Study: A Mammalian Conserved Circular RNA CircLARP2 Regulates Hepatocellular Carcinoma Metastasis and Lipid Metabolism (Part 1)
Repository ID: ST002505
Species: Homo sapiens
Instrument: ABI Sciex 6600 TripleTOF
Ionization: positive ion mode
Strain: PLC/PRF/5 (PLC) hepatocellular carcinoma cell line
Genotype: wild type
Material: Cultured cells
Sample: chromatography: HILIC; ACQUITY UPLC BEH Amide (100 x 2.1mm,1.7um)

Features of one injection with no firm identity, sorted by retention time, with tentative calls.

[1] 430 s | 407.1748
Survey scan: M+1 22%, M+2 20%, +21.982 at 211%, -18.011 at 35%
strong (>30%): 126.056 84.044 [C4H6NO+] 133.058 187.070 [C7H11N2O4+] 204.082 70.062 101.070 [C4H9N2O+] 138.053
medium (5-30%): 116.073 133.045 138.038 150.045 168.061 [C3H10N3O5+] 168.074 170.044 [C7H8NO4+] 186.066 [C10H8N3O+] 195.078 [C9H11N2O3+] 216.094 287.130 292.099 361.162
Best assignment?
Ion C15H27N4O9+, likely [M+H]+ of C15H26N4O9; structure open. Estimated probability 0.74.
Chance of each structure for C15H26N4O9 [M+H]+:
  CC(=O)NC1C(NC(=O)CC(NC(=O)C(C)N)C(=O)O)OC(CO)C(O)C1O (in silico): 0.08
  CC(=O)NC1C(NC(=O)CC(NCN)C(=O)CC(=O)O)OC(CO)C(O)C1O: 0.07
  CC(=O)NC1C(NC(=O)CC(N)C(=O)NC(C)C(=O)O)OC(CO)C(O)C1O (in silico): 0.07
  other: 0.78

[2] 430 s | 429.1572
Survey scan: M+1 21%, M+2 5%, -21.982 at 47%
strong (>30%): 429.157 [precursor]
medium (5-30%): 123.056 [C6H7N2O+] 243.103 358.111 143.032 70.063 209.050 309.111 314.121 314.154 [C10H24N3O8+]
weak (<5%): 166.013 [C7H4NO4+] 209.065 238.074 296.129 309.148 98.983 122.073 165.056 185.088 199.100 204.080 213.078 217.112 220.072 226.070 226.089 231.110 270.122
Which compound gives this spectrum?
Best ion formula, uncertain: C15H26N4NaO9+. Another ion of the same compound would help confirm this. Estimated probability 0.73.

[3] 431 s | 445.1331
strong (>30%): 123.048 243.098 175.120 198.975 [C4H4KN2O5+] 200.103 225.036 226.058 [C7H13KN3O3+] 229.121 310.999 429.154
Annotation?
Best ion formula, uncertain: C15H26KN4O9+. Another ion of the same compound would help confirm this. Estimated probability 0.71.

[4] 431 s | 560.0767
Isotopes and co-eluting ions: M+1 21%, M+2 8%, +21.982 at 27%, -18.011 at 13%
strong (>30%): 136.061 348.072
medium (5-30%): 428.022 428.040 [C10H16N5O10P2+] 232.078 314.154 413.218 487.136 524.067 70.064 [C4H8N+] 203.100 247.120 342.172 368.190 385.205 395.212 396.184 413.195 427.996 442.126 444.076 487.158 524.045 542.256 543.239 560.074 [precursor]
What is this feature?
Best ion formula, uncertain: C15H24N5O14P2+. A better scan would help confirm this. Estimated probability 0.76.

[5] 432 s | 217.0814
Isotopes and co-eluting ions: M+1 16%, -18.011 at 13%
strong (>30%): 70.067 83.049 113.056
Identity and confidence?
Best ion formula, uncertain: C8H13N2O5+. Another ion of the same compound would help confirm this.

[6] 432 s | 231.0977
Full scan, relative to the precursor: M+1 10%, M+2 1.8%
strong (>30%): 70.064 [C4H8N+]
What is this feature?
Best ion formula, uncertain: C9H15N2O5+. A better scan would help confirm this. Estimated probability 0.73.

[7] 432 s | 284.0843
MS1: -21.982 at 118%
strong (>30%): 155.036 100.019 155.055 [C4H11O6+] 130.049 [C5H8NO3+]
medium (5-30%): 85.027 [C4H5O2+] 86.093 97.023 110.068 [C3H9N3Na+] 118.028 [C7H4NO+] 127.043 138.016 [C4H5NNaO3+] 151.043 166.009 169.059 250.024
Identity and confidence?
Best ion formula, uncertain: C9H15N3NaO6+. Another ion of the same compound would help confirm this. Estimated probability 0.68.

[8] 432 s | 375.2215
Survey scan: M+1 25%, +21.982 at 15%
strong (>30%): 130.086 [C6H12NO2+] 84.082 [C5H10N+] 147.107 183.109 [C4H15N4O4+] 201.122 [C9H17N2O3+] 357.215 [C16H29N4O5+ loss of H2O] 110.037 129.107
medium (5-30%): 70.064 [C4H8N+] 72.075 84.052 86.096 [C5H12N+] 115.085 [C5H11N2O+] 128.041 130.097 [C5H12N3O+] 131.077 183.120 196.070 [C8H10N3O3+] 201.110 260.189 311.088
What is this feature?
Best ion formula, uncertain: C16H31N4O6+. The call may need more than this one scan. Estimated probability 0.56.

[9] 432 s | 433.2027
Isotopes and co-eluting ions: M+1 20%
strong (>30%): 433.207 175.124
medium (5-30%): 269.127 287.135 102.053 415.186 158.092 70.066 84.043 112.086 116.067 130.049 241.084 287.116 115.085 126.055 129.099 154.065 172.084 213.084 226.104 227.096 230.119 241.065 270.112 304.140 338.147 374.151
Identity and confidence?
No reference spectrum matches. Candidate ion formulas, none certain: C16H29N6O8+, score 0.12. Small ions: 115.085 C5H11N2O+, 70.066 C4H8N+. Possible markers: 70.066 (proline immonium).

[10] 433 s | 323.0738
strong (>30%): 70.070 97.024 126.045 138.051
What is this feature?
Ion C11H16KN4O5+, likely [M+K]+ of C11H16N4O5; structure open. Likely class: Carboxylic acids and derivatives. Another ion of the same compound would help confirm this. Estimated probability 0.92.

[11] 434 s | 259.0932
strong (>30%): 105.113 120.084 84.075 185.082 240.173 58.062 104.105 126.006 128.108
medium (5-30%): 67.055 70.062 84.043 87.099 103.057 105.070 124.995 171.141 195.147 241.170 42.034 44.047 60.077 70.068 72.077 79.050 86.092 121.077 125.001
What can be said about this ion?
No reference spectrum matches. No formula scored well. Small ions: 105.113 C3H13N4+, 105.070 C8H9+, 104.105 C5H14NO+, 67.055 C5H7+, 42.034 C2H4N+. Possible markers: 104.105 (choline). The spectrum may be mixed.

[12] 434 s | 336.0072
strong (>30%): 126.051 84.044 [C4H6NO+] 138.058 [C4H12NO2S+] 140.073 133.061 [C4H9N2O3+]
medium (5-30%): 60.041 70.069 71.061 [C3H7N2+] 74.058 84.036 87.052 104.105 [C5H14NO+] 106.049 [C3H8NO3+] 140.079 184.963 185.095 195.070 [C7H15O4S+] 262.060 291.137
Which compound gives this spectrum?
[M+K]+ of C8H15N3O5S2; probably Cystinylglycine, NC(CSSCC(N)C(=O)NCC(=O)O)C(=O)O or a near isomer. Likely class: Carboxylic acids and derivatives. Another ion of the same compound would help confirm this. Estimated probability 0.72.

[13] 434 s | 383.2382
strong (>30%): 156.081 [C11H10N+] 110.071 [C5H8N3+]
medium (5-30%): 129.108 157.080 237.138 255.159 84.075 84.084 129.094 169.090 182.096 [C13H12N+] 184.022 210.973 211.038 211.052 255.125 [C14H15N4O+] 255.143 [C11H19N4O3+] 383.233
Annotation?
Tentatively CC(C)C(NC(=O)C(N)CCCCN)C(=O)NC(Cc1cnc[nH]1)C(=O)O or a related isomer (C17H30N6O4, [M+H]+). Likely class: Polypeptides. A better scan would help confirm this. Estimated probability 0.55.
Chance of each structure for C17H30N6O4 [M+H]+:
  CC(C)C(NC(=O)C(N)CCCCN)C(=O)NC(Cc1cnc[nH]1)C(=O)O: 0.55
  other: 0.45

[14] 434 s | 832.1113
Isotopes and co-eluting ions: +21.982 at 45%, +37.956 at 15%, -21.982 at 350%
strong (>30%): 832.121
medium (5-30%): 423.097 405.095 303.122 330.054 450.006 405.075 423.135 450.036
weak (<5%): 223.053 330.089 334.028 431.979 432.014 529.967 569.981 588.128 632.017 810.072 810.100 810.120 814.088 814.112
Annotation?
Likely Acetyl-CoA, CC(=O)SCCNC(=O)CCNC(=O)C(O)C(C)(C)COP(=O)(O)OP(=O)(O)OCC1OC(n2cnc3c(N)ncnc32)C(O)C1OP(=O)(O)O (C23H38N7O17P3S, [M+Na]+). A better scan would help confirm this. Estimated probability 0.78.
Chance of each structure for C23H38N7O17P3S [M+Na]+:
  Acetyl-CoA, CC(=O)SCCNC(=O)CCNC(=O)C(O)C(C)(C)COP(=O)(O)OP(=O)(O)OCC1OC(n2cnc3c(N)ncnc32)C(O)C1OP(=O)(O)O: 0.78
  other: 0.22

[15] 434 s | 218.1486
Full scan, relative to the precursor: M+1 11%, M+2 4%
strong (>30%): 84.080 [C5H10N+]
medium (5-30%): 85.037 98.979 67.052 85.022 145.061 [C5H9N2O3+ loss of C4H11N] 145.078
Which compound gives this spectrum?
Best ion formula, uncertain: C9H20N3O3+. A better scan would help confirm this. Estimated probability 0.72.
